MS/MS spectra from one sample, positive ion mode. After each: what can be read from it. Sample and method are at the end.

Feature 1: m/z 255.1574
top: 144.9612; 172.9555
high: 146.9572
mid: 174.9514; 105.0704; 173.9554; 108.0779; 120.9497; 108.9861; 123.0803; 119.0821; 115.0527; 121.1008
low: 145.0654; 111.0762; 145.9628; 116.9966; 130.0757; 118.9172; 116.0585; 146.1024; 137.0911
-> By mass alone: 121.1008 C9H13+, 119.0821 C4H11N2O2+. RT 32.8 min.

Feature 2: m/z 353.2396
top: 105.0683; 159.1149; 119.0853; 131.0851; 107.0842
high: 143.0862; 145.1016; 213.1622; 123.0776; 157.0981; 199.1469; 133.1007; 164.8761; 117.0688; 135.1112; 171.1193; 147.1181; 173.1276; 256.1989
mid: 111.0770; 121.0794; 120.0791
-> By mass alone: 145.1016 C11H13+, 119.0853 C9H11+. RT 32.2 min.

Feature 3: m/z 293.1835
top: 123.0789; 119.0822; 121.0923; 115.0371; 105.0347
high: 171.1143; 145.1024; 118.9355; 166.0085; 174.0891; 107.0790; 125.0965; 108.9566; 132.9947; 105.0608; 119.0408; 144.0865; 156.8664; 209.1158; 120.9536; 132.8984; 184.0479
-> By mass alone: 125.0965 C8H13O+. RT 29.7 min.

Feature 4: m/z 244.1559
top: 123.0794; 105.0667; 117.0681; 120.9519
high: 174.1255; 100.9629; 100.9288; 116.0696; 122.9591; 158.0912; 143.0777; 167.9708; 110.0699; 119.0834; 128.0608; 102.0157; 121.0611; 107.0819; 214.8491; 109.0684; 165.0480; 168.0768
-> Unassigned. RT 31.9 min.

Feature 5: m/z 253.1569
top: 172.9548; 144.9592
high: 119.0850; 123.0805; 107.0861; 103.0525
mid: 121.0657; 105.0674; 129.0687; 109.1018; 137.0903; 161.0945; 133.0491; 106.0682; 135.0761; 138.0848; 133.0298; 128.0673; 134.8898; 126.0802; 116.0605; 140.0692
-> Unassigned. RT 29.4 min.

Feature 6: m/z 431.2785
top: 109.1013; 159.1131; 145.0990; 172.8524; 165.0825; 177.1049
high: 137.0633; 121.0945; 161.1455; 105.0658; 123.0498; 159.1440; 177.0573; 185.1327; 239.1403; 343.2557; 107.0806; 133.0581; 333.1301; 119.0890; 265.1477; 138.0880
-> By mass alone: 159.1131 C7H15N2O2+, 109.1013 C8H13+, 105.0658 C3H9N2O2+. RT 32.3 min.

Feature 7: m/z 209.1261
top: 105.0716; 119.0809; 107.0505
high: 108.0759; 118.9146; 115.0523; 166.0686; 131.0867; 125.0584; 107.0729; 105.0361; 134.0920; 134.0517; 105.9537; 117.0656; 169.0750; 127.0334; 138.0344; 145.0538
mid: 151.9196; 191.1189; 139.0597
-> By mass alone: 117.0656 C4H9N2O2+. RT 33.0 min.

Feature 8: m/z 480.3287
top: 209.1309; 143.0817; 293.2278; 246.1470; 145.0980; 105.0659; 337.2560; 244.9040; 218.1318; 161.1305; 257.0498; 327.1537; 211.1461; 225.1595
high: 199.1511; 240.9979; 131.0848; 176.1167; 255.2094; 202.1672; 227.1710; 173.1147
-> By mass alone: 143.0817 C6H11N2O2+, 105.0659 C3H9N2O2+. RT 30.7 min.

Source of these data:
Listed for the study as a whole: rat, mouse
Instrument: 6530 QTOF/MS
Preparation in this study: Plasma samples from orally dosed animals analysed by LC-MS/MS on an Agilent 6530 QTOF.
This injection: material: plasma; time: 1 h
Data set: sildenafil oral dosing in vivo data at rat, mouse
